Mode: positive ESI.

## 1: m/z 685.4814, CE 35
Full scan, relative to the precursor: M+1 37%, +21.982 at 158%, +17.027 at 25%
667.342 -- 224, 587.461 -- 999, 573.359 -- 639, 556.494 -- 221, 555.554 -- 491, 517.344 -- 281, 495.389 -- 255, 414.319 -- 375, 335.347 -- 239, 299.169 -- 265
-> Best ion formula, uncertain: C38H70O8P+. A better scan would help confirm this. Retention time: 2366 s.

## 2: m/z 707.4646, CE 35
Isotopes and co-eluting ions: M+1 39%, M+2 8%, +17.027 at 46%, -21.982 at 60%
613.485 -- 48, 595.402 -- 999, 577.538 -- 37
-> Best ion formula, uncertain: C40H68O8P+. A better scan would help confirm this. Retention time: 2268 s.

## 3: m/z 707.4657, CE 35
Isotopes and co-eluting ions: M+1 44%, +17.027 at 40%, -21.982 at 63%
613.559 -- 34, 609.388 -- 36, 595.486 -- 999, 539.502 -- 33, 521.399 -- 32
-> A weak lead: PA 35:3, C38H69O8P, [M+Na]+. This ion alone may not settle the call. Retention time: 2365 s.

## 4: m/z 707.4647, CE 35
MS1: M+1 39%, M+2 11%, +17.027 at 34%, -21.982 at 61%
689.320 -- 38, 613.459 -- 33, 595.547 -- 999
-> Best ion formula, uncertain: C40H68O8P+. A better scan would help confirm this. Some main peaks are unassigned, so the spectrum may be mixed. Retention time: 2280 s.

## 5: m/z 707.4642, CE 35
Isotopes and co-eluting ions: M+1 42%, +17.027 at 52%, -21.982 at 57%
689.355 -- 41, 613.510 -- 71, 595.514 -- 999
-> Best ion formula, uncertain: C40H68O8P+. A better scan would help confirm this. Some main peaks are unassigned, so the spectrum may be mixed. Retention time: 2278 s.

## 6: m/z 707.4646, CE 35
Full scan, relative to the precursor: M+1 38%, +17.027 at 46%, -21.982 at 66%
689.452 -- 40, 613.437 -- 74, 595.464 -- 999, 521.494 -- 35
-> Best ion formula, uncertain: C40H68O8P+. A better scan would help confirm this. Retention time: 2282 s.
Structure candidates for C40H67O8P [M+H]+, most likely first: CCC=CCC=CCC=CCC=CCC=CCCCCCC(=O)OC(COC(=O)CCCCCCCC=CCCCC)COP(=O)(O)OC, p=0.09 | CCC=CCC=CCC=CCC=CCCCCC(=O)OC(COC(=O)CCCCCCCC=CCC=CCCCCC)COP(=O)(O)OC, p=0.06 | CCC=CCC=CCC=CCCCCCCCCCC(=O)OC(COC(=O)CCCCCC=CCC=CCC=CCC)COP(=O)(O)OC, p=0.06 | CCC=CCC=CCC=CCCCCCCCC(=O)OCC(COP(=O)(O)OC)OC(=O)CCCCCCCC=CCC=CCC=CCC, p=0.05 | CCC=CCC=CCC=CCC=CCCCCCCC(=O)OC(COC(=O)CCCCCCCC=CCC=CCCC)COP(=O)(O)OC, p=0.05 | something else, p=0.69
Annotated peaks: m/z 689.452 C40H66O7P+ (loss of H2O) | m/z 613.437 C38H62O4P+ (loss of C2H6O4)

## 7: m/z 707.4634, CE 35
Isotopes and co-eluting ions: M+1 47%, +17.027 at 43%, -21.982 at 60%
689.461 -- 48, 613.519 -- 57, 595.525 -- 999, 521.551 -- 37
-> Best ion formula, uncertain: C40H68O8P+. A better scan would help confirm this. Some main peaks are unassigned, so the spectrum may be mixed. Retention time: 2276 s.

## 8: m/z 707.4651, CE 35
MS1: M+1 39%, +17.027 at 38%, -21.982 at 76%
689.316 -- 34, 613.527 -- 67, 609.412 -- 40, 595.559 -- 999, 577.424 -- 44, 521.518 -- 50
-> Best ion formula, uncertain: C38H69NaO8P+. This ion alone may not settle the call. Some main peaks are unassigned, so the spectrum may be mixed. Retention time: 2232 s.

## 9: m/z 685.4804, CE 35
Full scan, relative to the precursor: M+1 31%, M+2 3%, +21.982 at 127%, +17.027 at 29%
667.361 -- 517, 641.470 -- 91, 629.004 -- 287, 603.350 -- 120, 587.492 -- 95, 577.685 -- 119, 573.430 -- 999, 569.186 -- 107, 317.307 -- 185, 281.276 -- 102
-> Best ion formula, uncertain: C38H70O8P+. A better scan would help confirm this. Some main peaks are unassigned, so the spectrum may be mixed. Retention time: 2364 s.

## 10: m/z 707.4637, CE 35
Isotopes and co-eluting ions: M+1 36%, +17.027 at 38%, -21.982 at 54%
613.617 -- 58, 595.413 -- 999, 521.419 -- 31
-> Best ion formula, uncertain: C38H69NaO8P+. This ion alone may not settle the call. Retention time: 2237 s.

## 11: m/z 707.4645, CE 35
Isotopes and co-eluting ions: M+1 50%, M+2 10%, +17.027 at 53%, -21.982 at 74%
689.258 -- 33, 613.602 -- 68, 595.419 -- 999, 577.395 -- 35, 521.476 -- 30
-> Best ion formula, uncertain: C38H69NaO8P+. This ion alone may not settle the call. Retention time: 2234 s.

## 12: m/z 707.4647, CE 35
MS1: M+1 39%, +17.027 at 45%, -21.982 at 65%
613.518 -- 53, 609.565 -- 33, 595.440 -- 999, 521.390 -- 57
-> Best ion formula, uncertain: C40H68O8P+. A better scan would help confirm this. Retention time: 2272 s.
Structure candidates for C40H67O8P [M+H]+, most likely first: CCC=CCC=CCC=CCC=CCC=CCCCCCC(=O)OC(COC(=O)CCCCCCCC=CCCCC)COP(=O)(O)OC, p=0.09 | CCC=CCC=CCC=CCC=CCCCCC(=O)OC(COC(=O)CCCCCCCC=CCC=CCCCCC)COP(=O)(O)OC, p=0.06 | CCC=CCC=CCC=CCCCCCCCCCC(=O)OC(COC(=O)CCCCCC=CCC=CCC=CCC)COP(=O)(O)OC, p=0.06 | CCC=CCC=CCC=CCCCCCCCC(=O)OCC(COP(=O)(O)OC)OC(=O)CCCCCCCC=CCC=CCC=CCC, p=0.05 | CCC=CCC=CCC=CCC=CCCCCCCC(=O)OC(COC(=O)CCCCCCCC=CCC=CCCC)COP(=O)(O)OC, p=0.05 | something else, p=0.69
Annotated peaks: m/z 595.440 C38H59O5+

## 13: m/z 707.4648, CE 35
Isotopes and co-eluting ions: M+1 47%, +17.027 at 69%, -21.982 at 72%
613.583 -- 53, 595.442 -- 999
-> Best ion formula, uncertain: C40H68O8P+. A better scan would help confirm this. Some main peaks are unassigned, so the spectrum may be mixed. Retention time: 2261 s.

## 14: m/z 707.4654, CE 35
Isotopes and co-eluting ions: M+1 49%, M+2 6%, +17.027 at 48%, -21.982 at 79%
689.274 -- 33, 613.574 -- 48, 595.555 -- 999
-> Best ion formula, uncertain: C38H69NaO8P+. This ion alone may not settle the call. Some main peaks are unassigned, so the spectrum may be mixed. Retention time: 2363 s.

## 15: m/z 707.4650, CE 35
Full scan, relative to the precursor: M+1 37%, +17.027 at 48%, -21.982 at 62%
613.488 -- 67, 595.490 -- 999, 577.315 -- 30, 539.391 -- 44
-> Best ion formula, uncertain: C40H68O8P+. A better scan would help confirm this. Retention time: 2262 s.

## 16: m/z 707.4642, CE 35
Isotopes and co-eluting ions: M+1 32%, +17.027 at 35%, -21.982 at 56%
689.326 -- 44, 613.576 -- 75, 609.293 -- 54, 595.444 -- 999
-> Best ion formula, uncertain: C38H69NaO8P+. This ion alone may not settle the call. Retention time: 2249 s.

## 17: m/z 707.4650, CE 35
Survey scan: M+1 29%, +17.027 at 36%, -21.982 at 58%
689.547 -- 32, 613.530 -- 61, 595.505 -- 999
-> Best ion formula, uncertain: C40H68O8P+. A better scan would help confirm this. Some main peaks are unassigned, so the spectrum may be mixed. Retention time: 2274 s.

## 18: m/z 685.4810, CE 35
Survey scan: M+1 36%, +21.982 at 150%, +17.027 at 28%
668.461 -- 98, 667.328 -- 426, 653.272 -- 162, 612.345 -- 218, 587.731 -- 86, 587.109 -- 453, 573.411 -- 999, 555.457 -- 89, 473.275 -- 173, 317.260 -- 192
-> Best ion formula, uncertain: C38H70O8P+. A better scan would help confirm this. Some main peaks are unassigned, so the spectrum may be mixed. Retention time: 2358 s.

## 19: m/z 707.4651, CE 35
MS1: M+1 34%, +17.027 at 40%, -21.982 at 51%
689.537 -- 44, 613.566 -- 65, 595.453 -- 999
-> Best ion formula, uncertain: C38H69NaO8P+. This ion alone may not settle the call. Retention time: 2241 s.

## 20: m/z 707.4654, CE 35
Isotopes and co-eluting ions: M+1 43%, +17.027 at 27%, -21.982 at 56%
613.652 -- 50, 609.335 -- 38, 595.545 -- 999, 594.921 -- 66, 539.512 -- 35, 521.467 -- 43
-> Best ion formula, uncertain: C38H69NaO8P+. This ion alone may not settle the call. Some main peaks are unassigned, so the spectrum may be mixed. Retention time: 2218 s.

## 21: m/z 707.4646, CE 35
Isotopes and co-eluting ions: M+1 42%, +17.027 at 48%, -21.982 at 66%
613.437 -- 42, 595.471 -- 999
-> Best ion formula, uncertain: C38H69NaO8P+. This ion alone may not settle the call. Retention time: 2222 s.

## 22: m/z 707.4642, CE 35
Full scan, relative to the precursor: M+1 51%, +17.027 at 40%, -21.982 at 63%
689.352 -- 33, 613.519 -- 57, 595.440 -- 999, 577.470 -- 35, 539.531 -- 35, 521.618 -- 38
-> Best ion formula, uncertain: C40H68O8P+. A better scan would help confirm this. Retention time: 2270 s.
Structure candidates for C40H67O8P [M+H]+, most likely first: CCC=CCC=CCC=CCC=CCC=CCCCCCC(=O)OC(COC(=O)CCCCCCCC=CCCCC)COP(=O)(O)OC, p=0.09 | CCC=CCC=CCC=CCC=CCCCCC(=O)OC(COC(=O)CCCCCCCC=CCC=CCCCCC)COP(=O)(O)OC, p=0.06 | CCC=CCC=CCC=CCCCCCCCCCC(=O)OC(COC(=O)CCCCCC=CCC=CCC=CCC)COP(=O)(O)OC, p=0.06 | CCC=CCC=CCC=CCCCCCCCC(=O)OCC(COP(=O)(O)OC)OC(=O)CCCCCCCC=CCC=CCC=CCC, p=0.05 | CCC=CCC=CCC=CCC=CCCCCCCC(=O)OC(COC(=O)CCCCCCCC=CCC=CCCC)COP(=O)(O)OC, p=0.05 | something else, p=0.69
Annotated peaks: m/z 595.440 C38H59O5+

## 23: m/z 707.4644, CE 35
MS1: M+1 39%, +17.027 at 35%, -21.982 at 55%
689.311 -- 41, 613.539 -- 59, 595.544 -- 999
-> Best ion formula, uncertain: C38H69NaO8P+. This ion alone may not settle the call. Some main peaks are unassigned, so the spectrum may be mixed. Retention time: 2239 s.

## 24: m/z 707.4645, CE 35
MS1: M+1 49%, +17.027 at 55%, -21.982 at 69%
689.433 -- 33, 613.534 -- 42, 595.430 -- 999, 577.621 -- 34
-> Best ion formula, uncertain: C38H69NaO8P+. This ion alone may not settle the call. Retention time: 2243 s.

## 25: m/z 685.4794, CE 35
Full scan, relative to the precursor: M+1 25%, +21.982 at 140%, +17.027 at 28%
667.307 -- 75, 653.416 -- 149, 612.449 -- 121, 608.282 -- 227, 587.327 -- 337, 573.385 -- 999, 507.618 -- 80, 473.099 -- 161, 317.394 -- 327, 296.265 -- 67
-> Best ion formula, uncertain: C38H70O8P+. A better scan would help confirm this. Some main peaks are unassigned, so the spectrum may be mixed. Retention time: 2362 s.

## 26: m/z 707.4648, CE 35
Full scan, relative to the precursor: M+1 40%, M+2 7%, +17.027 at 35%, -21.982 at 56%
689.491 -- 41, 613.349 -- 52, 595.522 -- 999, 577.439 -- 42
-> Best ion formula, uncertain: C38H69NaO8P+. This ion alone may not settle the call. Some main peaks are unassigned, so the spectrum may be mixed. Retention time: 2367 s.

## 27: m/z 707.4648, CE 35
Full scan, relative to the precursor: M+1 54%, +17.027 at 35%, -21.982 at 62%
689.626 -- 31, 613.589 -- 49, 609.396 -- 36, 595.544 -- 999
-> Best ion formula, uncertain: C40H68O8P+. A better scan would help confirm this. Some main peaks are unassigned, so the spectrum may be mixed. Retention time: 2284 s.

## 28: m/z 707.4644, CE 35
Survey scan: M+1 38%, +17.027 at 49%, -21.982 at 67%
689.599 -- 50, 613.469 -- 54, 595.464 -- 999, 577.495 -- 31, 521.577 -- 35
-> Best ion formula, uncertain: C40H68O8P+. Retention time: 2357 s.
Structure candidates for C40H67O8P [M+H]+, most likely first: CCC=CCC=CCC=CCC=CCC=CCCCCCC(=O)OC(COC(=O)CCCCCCCC=CCCCC)COP(=O)(O)OC, p=0.16 | CCC=CCC=CCC=CCCCCCCCC(=O)OCC(COP(=O)(O)OC)OC(=O)CCCCCCCC=CCC=CCC=CCC, p=0.06 | CCC=CCC=CCC=CCCCCCCCCCC(=O)OC(COC(=O)CCCCCC=CCC=CCC=CCC)COP(=O)(O)OC, p=0.06 | CCC=CCC=CCC=CCC=CCCCCC(=O)OC(COC(=O)CCCCCCCC=CCC=CCCCCC)COP(=O)(O)OC, p=0.05 | CCC=CCC=CCC=CCC=CCCC(=O)OC(COC(=O)CCCCCCCCCC=CCC=CCCCCC)COP(=O)(O)OC, p=0.05 | something else, p=0.62

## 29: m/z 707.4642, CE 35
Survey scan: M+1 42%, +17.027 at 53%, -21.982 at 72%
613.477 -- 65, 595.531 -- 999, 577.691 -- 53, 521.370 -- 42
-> Best ion formula, uncertain: C38H69NaO8P+. This ion alone may not settle the call. Some main peaks are unassigned, so the spectrum may be mixed. Retention time: 2361 s.

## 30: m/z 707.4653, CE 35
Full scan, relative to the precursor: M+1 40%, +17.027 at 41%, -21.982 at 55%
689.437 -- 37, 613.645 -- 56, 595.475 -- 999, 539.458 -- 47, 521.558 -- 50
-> Best ion formula, uncertain: C40H68O8P+. A better scan would help confirm this. Retention time: 2264 s.
Structure candidates for C40H67O8P [M+H]+, most likely first: CCC=CCC=CCC=CCC=CCC=CCCCCCC(=O)OC(COC(=O)CCCCCCCC=CCCCC)COP(=O)(O)OC, p=0.09 | CCC=CCC=CCC=CCC=CCCCCC(=O)OC(COC(=O)CCCCCCCC=CCC=CCCCCC)COP(=O)(O)OC, p=0.06 | CCC=CCC=CCC=CCCCCCCCCCC(=O)OC(COC(=O)CCCCCC=CCC=CCC=CCC)COP(=O)(O)OC, p=0.06 | CCC=CCC=CCC=CCCCCCCCC(=O)OCC(COP(=O)(O)OC)OC(=O)CCCCCCCC=CCC=CCC=CCC, p=0.05 | CCC=CCC=CCC=CCC=CCCCCCCC(=O)OC(COC(=O)CCCCCCCC=CCC=CCCC)COP(=O)(O)OC, p=0.05 | something else, p=0.69
Annotated peaks: m/z 595.475 C39H63O4+ | m/z 539.458 C33H64O3P+

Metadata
Study organism: Brassica oleracea var. capitata
MS platform: LTQ-FT (Thermo Fisher Scientific)
Sample: organism: Brassica oleracea var. capitata; tissue: leaf; cultivar: Kinkei201gou
Dataset: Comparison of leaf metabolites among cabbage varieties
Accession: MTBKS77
